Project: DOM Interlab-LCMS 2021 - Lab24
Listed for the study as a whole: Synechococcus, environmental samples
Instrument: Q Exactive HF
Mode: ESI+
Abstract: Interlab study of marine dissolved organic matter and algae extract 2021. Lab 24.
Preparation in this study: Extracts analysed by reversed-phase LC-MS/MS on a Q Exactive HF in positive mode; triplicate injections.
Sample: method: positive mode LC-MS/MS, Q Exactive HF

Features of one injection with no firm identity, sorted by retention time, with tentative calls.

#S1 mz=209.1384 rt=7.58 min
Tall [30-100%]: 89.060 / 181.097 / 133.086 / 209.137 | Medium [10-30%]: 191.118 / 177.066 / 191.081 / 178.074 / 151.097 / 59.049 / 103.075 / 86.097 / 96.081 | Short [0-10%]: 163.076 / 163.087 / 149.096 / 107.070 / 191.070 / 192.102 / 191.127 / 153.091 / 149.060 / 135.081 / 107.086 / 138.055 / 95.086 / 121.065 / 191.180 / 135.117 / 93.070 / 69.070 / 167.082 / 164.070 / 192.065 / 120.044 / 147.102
Small ions: 151.097 C6H15O4+, 133.086 C6H13O3+, 107.070 C4H11O3+, 103.075 C5H11O2+, 96.081 C6H10N+, 89.060 C4H9O2+, 86.097 C5H12N+, 59.049 C3H7O+.

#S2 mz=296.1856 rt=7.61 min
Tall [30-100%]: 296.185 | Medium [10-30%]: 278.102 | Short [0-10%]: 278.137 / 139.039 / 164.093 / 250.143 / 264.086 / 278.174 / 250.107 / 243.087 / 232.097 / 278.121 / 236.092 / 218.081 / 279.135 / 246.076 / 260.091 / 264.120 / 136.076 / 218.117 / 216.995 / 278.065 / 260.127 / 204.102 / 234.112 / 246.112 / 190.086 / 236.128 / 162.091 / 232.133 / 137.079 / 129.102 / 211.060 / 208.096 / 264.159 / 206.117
Tentative composition C16H26NO4+. Another ion of the same compound would help confirm this.

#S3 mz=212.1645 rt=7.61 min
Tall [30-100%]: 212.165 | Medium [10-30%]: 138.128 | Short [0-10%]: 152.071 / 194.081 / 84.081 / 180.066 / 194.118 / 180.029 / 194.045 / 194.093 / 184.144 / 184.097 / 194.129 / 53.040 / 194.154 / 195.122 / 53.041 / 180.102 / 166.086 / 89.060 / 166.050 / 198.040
Ion C12H22NO2+, likely [M+H]+ of C12H21NO2; structure open.
Peak formulas, by exact mass: 53.040 C4H5+ (C8H17NO2 lost); 84.081 C5H10N+ (C7H12O2 lost); 138.128 C9H16N+ (C3H6O2 lost); 194.154 C12H20NO+ (H2O lost); 212.165 precursor

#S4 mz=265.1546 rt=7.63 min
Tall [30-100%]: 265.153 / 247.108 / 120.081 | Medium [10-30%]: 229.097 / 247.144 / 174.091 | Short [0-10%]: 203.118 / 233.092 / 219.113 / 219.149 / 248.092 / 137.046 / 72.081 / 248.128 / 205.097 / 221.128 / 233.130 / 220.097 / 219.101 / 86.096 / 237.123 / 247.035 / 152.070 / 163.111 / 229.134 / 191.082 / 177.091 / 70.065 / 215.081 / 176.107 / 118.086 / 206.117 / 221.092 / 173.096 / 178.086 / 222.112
Ion C14H21N2O3+, likely [M+H]+ of C14H20N2O3; structure open. Class: Carboxylic acids and derivatives.
Peak formulas, by exact mass: 72.081 C4H10N+ (C10H11NO3 lost); 86.096 C5H12N+ (C9H9NO3 lost); 120.081 C8H10N+ (C6H11NO3 lost); 174.091 C11H12NO+ (C3H9NO2 lost); 203.118 C12H15N2O+ (C2H6O2 lost); 205.097 C11H13N2O2+ (C3H8O lost); 219.101 C13H15O3+ (CH6N2 lost); 219.113 C12H15N2O2+ (C2H6O lost); 219.149 C13H19N2O+ (CH2O2 lost); 220.097 C12H14NO3+ (C2H7N lost); 221.128 C12H17N2O2+ (C2H4O lost); 233.130 C13H17N2O2+ (CH4O lost); 247.144 C14H19N2O2+ (H2O lost); 248.128 C14H18NO3+ (NH3 lost); 265.153 precursor

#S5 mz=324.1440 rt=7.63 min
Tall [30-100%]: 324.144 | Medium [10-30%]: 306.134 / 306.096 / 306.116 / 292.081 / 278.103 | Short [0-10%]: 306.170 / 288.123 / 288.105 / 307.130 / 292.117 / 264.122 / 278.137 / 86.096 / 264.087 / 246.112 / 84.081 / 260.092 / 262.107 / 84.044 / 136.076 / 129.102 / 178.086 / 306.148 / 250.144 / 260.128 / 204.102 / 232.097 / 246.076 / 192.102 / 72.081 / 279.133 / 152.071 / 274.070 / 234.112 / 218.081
Ion C16H22NO6+, likely [M+H]+ of C16H21NO6; structure open.
Peak formulas, by exact mass: 72.081 C4H10N+; 84.044 C4H6NO+; 84.081 C5H10N+; 86.096 C5H12N+; 136.076 C8H10NO+ (C8H12O5 lost); 152.071 C8H10NO2+ (C8H12O4 lost); 178.086 C10H12NO2+ (C6H10O4 lost); 192.102 C11H14NO2+ (C5H8O4 lost); 204.102 C12H14NO2+ (C4H8O4 lost); 218.081 C12H12NO3+ (C4H10O3 lost); 232.097 C13H14NO3+ (C3H8O3 lost); 234.112 C13H16NO3+ (C3H6O3 lost); 246.076 C13H12NO4+ (C3H10O2 lost); 246.112 C14H16NO3+ (C2H6O3 lost); 250.144 C14H20NO3+ (C2H2O3 lost); 260.092 C14H14NO4+ (C2H8O2 lost); 260.128 C15H18NO3+ (CH2O2 + H2O lost); 264.087 C13H14NO5+ (C3H8O lost); 264.122 C14H18NO4+ (C2H4O2 lost); 278.103 C14H16NO5+ (C2H6O lost); 288.123 C16H18NO4+ (2 H2O lost); 292.117 C15H18NO5+ (CH4O lost); 306.134 C16H20NO5+ (H2O lost); 324.144 precursor

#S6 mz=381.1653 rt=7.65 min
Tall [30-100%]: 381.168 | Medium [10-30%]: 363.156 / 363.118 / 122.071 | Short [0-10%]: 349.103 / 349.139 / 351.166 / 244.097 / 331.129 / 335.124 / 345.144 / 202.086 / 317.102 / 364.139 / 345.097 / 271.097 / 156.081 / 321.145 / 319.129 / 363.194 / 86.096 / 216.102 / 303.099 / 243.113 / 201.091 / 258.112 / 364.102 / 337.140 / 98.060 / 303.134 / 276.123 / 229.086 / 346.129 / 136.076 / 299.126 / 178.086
Reads as metal adduct ion.

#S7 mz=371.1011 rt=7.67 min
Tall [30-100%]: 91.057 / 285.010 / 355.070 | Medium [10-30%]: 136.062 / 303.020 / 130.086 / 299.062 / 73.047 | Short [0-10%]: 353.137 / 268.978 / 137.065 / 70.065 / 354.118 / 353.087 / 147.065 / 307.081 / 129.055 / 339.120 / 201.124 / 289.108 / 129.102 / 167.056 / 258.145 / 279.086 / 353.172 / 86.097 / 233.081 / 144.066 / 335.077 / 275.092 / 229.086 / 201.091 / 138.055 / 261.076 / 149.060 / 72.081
[M+Na]+ of C15H19F3N2O2S; a weak lead is COC(=O)CCN1CCN(c2cccc(SC(F)(F)F)c2)CC1 or something close to it.
Peak formulas, by exact mass: 70.065 C4H8N+; 72.081 C4H10N+; 86.097 C5H12N+; 91.057 C4H11S+; 129.102 C6H13N2O+; 130.086 C6H12NO2+; 138.055 C7H8NO2+; 149.060 C9H9O2+; 229.086 C12H15F2S+ (C3H4FN2NaO2 lost); 261.076 C12H15F2O2S+ (C3H4FN2Na lost); 275.092 C13H17F2O2S+ (C2H2FN2Na lost); 289.108 C14H19F2O2S+ (CFN2Na lost); 355.070 C14H15F3N2NaO2S+ (CH4 lost)

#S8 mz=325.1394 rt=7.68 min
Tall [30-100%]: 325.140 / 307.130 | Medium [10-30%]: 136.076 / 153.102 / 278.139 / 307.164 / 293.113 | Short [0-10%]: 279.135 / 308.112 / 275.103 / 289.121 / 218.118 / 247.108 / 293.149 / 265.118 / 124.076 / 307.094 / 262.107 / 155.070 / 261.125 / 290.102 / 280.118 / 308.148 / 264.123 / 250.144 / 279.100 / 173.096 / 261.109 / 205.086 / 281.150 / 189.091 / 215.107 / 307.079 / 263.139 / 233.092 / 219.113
Ion formula C15H21N2O6+; adduct and structure open.
Peak formulas, by exact mass: 124.076 C7H10NO+; 136.076 C8H10NO+ (C7H11NO5 lost); 153.102 C8H13N2O+ (C7H8O5 lost); 155.070 C8H11O3+ (C7H10N2O3 lost); 173.096 C12H13O+ (C3H8N2O5 lost); 189.091 C12H13O2+ (C3H8N2O4 lost); 205.086 C12H13O3+ (C3H8N2O3 lost); 215.107 C14H15O2+ (CH6N2O4 lost); 218.118 C13H16NO2+ (C2H5NO4 lost); 219.113 C12H15N2O2+ (C3H6O4 lost); 233.092 C12H13N2O3+ (C3H8O3 lost); 247.108 C13H15N2O3+ (C2H6O3 lost); 250.144 C14H20NO3+ (CHNO3 lost); 261.109 C10H17N2O6+ (C5H4 lost); 262.107 C14H16NO4+ (CH5NO2 lost); 263.139 C14H19N2O3+ (CH2O3 lost); 264.123 C14H18NO4+ (CH3NO2 lost); 265.118 C13H17N2O4+ (C2H4O2 lost); 275.103 C14H15N2O4+ (CH6O2 lost); 280.118 C14H18NO5+ (CH3NO lost); 281.150 C14H21N2O4+ (CO2 lost); 290.102 C15H16NO5+ (H2O + NH3 lost); 293.113 C14H17N2O5+ (CH4O lost); 308.112 C15H18NO6+ (NH3 lost); 325.140 precursor
